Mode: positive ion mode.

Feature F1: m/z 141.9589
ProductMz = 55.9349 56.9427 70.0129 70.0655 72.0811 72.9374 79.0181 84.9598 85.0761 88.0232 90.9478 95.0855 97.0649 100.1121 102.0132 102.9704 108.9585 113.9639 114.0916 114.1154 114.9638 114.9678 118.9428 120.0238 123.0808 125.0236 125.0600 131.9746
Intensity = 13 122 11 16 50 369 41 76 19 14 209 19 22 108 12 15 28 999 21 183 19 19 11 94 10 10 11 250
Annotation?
Likely inorganic or metal-containing ion. Estimated probability 0.80. Retention time: 1.1 min.

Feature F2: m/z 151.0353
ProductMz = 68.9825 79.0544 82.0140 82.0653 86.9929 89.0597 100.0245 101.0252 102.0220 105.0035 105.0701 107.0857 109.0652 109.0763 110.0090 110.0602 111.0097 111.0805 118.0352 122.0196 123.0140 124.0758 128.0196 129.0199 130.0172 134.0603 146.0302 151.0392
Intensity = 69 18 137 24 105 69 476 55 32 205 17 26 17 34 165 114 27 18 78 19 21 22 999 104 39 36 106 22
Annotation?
Likely magnesium adduct ion: MgC5H7N2O2+. Estimated probability 0.79. Retention time: 1.1 min.

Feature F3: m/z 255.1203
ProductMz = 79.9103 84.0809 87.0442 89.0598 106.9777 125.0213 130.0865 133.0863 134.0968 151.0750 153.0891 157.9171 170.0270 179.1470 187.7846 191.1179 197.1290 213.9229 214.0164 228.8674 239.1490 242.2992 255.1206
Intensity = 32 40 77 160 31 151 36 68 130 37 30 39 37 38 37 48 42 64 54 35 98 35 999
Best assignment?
Fragments with one fitting formula: 134.0968 C9H12N+, 133.0863 C6H13O3+, 130.0865 C6H12NO2+, 89.0598 C4H9O2+, 87.0442 C4H7O2+, 84.0809 C5H10N+. No confident formula. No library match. Retention time: 1.1 min.

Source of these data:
Source: Mus musculus
Acquired on: Q Exactive
Run details: material: feces; treatment: mono-colonized with Collinsella aerofaciens
Title: Mono-Colonized GF Reporter Mice
